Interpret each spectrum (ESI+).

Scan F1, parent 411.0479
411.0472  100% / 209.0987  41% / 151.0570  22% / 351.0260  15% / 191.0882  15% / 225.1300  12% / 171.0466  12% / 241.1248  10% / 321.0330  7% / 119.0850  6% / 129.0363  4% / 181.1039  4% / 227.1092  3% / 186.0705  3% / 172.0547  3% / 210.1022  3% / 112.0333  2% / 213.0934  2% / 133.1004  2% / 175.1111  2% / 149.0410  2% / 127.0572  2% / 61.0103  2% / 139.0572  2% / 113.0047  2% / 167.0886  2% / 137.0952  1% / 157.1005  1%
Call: Precursor loses C2H4O2 to 351.0260. Small ions: 133.1004 C10H13+, 119.0850 C9H11+. Retention time: 4.7 min.

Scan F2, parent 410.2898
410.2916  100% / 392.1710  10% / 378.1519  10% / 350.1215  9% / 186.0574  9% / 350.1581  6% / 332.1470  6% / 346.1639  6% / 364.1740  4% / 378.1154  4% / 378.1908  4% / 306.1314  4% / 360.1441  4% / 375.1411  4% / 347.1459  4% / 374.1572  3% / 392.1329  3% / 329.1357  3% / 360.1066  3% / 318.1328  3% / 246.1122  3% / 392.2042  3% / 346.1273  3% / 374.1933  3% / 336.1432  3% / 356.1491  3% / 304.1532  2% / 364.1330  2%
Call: No annotation. Retention time: 5.0 min.

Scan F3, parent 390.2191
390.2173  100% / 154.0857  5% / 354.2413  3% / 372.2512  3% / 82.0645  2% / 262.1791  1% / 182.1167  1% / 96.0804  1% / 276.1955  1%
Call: Precursor loses HCl to 354.2413. Small ions: 154.0857 C8H12NO2+, 96.0804 C6H10N+, 82.0645 C5H8N+. Retention time: 5.2 min.

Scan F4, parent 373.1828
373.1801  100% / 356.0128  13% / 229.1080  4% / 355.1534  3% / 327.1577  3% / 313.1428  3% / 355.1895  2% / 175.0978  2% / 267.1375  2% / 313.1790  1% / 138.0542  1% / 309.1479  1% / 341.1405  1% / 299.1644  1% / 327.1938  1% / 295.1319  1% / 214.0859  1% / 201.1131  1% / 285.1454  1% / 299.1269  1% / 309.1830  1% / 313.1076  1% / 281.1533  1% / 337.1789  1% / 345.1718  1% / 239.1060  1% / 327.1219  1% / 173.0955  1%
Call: Likely metal adduct ion. (p = 0.61). Retention time: 5.5 min.

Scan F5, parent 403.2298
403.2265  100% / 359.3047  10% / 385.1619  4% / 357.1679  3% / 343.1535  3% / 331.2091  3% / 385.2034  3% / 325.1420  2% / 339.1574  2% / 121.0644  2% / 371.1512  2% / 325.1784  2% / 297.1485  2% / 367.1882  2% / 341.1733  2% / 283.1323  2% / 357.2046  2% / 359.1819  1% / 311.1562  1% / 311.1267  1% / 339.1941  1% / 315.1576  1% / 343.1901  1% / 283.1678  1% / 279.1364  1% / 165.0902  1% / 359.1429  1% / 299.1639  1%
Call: Ion formula C18H36NaO8+; adduct and structure open. This scan alone may not settle the call. Retention time: 6.0 min.

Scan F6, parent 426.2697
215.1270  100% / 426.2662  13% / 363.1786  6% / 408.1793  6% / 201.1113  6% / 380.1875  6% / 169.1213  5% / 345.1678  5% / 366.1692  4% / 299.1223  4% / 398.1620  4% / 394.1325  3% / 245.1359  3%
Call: Candidate ion formulas, none certain: C19H40NO9+, score 0.11. Small ions: 169.1213 C10H17O2+. Retention time: 6.3 min.

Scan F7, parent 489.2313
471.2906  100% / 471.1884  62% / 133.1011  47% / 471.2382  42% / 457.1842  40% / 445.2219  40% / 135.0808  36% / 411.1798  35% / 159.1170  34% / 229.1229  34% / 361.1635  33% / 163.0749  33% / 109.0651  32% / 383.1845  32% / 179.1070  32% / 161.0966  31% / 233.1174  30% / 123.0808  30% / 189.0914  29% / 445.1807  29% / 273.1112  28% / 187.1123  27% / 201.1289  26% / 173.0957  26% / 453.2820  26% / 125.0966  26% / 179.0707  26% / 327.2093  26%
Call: Small ions: 133.1011 C10H13+. Retention time: 6.8 min.

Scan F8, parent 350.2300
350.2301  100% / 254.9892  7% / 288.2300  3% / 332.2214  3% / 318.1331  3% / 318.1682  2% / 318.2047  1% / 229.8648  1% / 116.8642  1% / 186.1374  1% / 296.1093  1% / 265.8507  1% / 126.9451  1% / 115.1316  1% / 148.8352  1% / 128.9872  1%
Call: Ion formula C18H33NNaO4+; adduct and structure open. This scan alone may not settle the call. Retention time: 7.9 min.

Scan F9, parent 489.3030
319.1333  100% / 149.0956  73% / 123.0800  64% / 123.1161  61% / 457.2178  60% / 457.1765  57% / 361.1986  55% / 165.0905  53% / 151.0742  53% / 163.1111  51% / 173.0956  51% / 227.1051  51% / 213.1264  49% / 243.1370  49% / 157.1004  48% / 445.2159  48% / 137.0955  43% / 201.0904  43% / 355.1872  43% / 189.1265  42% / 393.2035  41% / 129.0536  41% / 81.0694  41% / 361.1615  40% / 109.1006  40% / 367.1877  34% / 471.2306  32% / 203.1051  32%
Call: C23H46NaO9+; most likely C23H46O9 as [M+Na]+. No structure assigned. Another ion of the same compound would help confirm this. (p = 0.85). Retention time: 8.1 min.
Assigned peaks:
- m/z 243.1370 C16H19O2+
- m/z 227.1051 C15H15O2+
- m/z 213.1264 C15H17O+
- m/z 203.1051 C13H15O2+
- m/z 201.0904 C13H13O2+
- m/z 189.1265 C13H17O+
- m/z 173.0956 C12H13O+
- m/z 165.0905 C10H13O2+
- m/z 163.1111 C11H15O+
- m/z 157.1004 C12H13+
- m/z 151.0742 C9H11O2+
- m/z 149.0956 C10H13O+
- m/z 137.0955 C9H13O+
- m/z 129.0536 C6H9O3+
- m/z 123.1161 C9H15+
- m/z 123.0800 C8H11O+
- m/z 109.1006 C8H13+
- m/z 81.0694 C6H9+

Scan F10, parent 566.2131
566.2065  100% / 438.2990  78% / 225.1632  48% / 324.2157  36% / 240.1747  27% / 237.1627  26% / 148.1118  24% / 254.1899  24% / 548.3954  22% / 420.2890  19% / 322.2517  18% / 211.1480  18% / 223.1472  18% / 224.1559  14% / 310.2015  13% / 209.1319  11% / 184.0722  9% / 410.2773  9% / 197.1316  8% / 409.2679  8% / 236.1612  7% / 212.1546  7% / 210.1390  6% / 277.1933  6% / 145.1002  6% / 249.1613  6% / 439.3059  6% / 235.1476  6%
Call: Small ions: 148.1118 C10H14N+, 145.1002 C11H13+. Retention time: 8.2 min.

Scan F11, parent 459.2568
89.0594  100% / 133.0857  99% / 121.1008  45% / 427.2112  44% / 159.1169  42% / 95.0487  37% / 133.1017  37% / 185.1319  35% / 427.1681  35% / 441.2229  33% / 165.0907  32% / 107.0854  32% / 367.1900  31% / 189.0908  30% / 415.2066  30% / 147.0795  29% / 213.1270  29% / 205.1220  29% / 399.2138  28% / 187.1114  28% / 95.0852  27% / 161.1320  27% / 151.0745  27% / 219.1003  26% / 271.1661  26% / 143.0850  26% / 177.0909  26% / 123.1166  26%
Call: Small ions: 165.0907 C10H13O2+, 161.1320 C12H17+, 147.0795 C10H11O+, 143.0850 C11H11+, 133.0857 C6H13O3+, 123.1166 C9H15+, 121.1008 C9H13+, 107.0854 C8H11+, 95.0852 C7H11+, 95.0487 C6H7O+, 89.0594 C4H9O2+. Commonly read as 133.0857 (polyethylene glycol unit), 89.0594 (polyethylene glycol unit), though other structures fit. Retention time: 8.4 min.

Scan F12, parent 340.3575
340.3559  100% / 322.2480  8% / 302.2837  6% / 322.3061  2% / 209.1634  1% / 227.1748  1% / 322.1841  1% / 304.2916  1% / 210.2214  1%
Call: Best ion formula, uncertain: C22H46NO+. This scan alone may not settle the call. Retention time: 8.5 min.

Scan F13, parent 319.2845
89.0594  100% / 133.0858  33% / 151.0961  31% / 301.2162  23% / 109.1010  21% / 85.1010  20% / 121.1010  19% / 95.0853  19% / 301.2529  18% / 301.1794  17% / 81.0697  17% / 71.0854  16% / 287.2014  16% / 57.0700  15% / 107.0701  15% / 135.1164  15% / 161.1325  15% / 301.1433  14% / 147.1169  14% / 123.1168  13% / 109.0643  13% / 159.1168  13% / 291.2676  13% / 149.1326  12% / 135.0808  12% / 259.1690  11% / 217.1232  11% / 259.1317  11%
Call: [M+H]+ of C18H38O4; a weak lead is Triethylene Glycol Monododecyl Ether, CCCCCCCCCCCCOCCOCCOCCO or something close to it. (p = 0.58). Retention time: 10.6 min.
Assigned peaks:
- m/z 161.1325 C12H17+
- m/z 151.0961 C6H15O4+
- m/z 149.1326 C11H17+
- m/z 147.1169 C11H15+
- m/z 135.1164 C10H15+
- m/z 123.1168 C9H15+
- m/z 121.1010 C9H13+
- m/z 109.1010 C8H13+
- m/z 109.0643 C7H9O+
- m/z 107.0701 C4H11O3+
- m/z 95.0853 C7H11+
- m/z 85.1010 C6H13+
- m/z 81.0697 C6H9+
- m/z 71.0854 C5H11+
- m/z 57.0700 C4H9+
Possible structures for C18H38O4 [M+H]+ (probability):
- Triethylene Glycol Monododecyl Ether, CCCCCCCCCCCCOCCOCCOCCO, p=19%
- 2-[2-[2-(5-methylundecoxy)ethoxy]ethoxy]ethanol, CCCCCCC(C)CCCCOCCOCCOCCO, p=8%
- 2-[2-[2-(2-methylundecoxy)ethoxy]ethoxy]ethanol, CCCCCCCCCC(C)COCCOCCOCCO, p=3%
- none of these, p=70%

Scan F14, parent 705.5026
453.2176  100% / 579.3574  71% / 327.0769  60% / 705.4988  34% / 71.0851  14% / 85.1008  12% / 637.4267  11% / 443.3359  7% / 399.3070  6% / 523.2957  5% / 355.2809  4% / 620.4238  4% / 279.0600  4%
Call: Best ion formula, uncertain: C45H70O4P+. (p = 0.67). Retention time: 13.8 min.
Assigned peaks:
- m/z 705.4988 C45H70O4P+ precursor
- m/z 579.3574 C36H52O4P+
- m/z 523.2957 C32H44O4P+
- m/z 453.2176 C27H34O4P+
- m/z 327.0769 C18H16O4P+
- m/z 85.1008 C6H13+
- m/z 71.0851 C5H11+
Possible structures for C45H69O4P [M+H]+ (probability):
- tris(2-nonylphenyl) phosphate, CCCCCCCCCc1ccccc1OP(=O)(Oc1ccccc1CCCCCCCCC)Oc1ccccc1CCCCCCCCC, p=9%
- tris[2-(7-methyloctyl)phenyl] phosphate, CC(C)CCCCCCc1ccccc1OP(=O)(Oc1ccccc1CCCCCCC(C)C)Oc1ccccc1CCCCCCC(C)C, p=7%
- tris(4-nonylphenyl) phosphate, CCCCCCCCCc1ccc(OP(=O)(Oc2ccc(CCCCCCCCC)cc2)Oc2ccc(CCCCCCCCC)cc2)cc1, p=7%
- CCCCCCC(C)(C)c1ccc(OP(=O)(Oc2ccc(C(C)(C)CCCCCC)cc2)Oc2ccc(C(C)(C)CCCCCC)cc2)cc1 (in silico), p=4%
- none of these, p=73%

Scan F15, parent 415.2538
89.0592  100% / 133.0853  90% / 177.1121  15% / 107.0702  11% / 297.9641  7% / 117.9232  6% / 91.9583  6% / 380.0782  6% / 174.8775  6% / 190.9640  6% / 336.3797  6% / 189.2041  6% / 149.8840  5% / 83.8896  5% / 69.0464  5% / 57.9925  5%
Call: Best ion formula, uncertain: C18H39O10+. Another ion of the same compound would help confirm this. (p = 0.73). Retention time: 15.0 min.
Assigned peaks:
- m/z 177.1121 C8H17O4+
- m/z 133.0853 C6H13O3+
- m/z 107.0702 C4H11O3+
- m/z 89.0592 C4H9O2+

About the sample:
Source given for the study: environmental samples
MS platform: LTQ Orbitrap Elite
Study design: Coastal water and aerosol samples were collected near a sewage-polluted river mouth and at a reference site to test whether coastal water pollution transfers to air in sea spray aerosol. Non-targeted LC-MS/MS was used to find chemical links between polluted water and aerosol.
Material: seawater or river water, PPL solid-phase extract
Dataset: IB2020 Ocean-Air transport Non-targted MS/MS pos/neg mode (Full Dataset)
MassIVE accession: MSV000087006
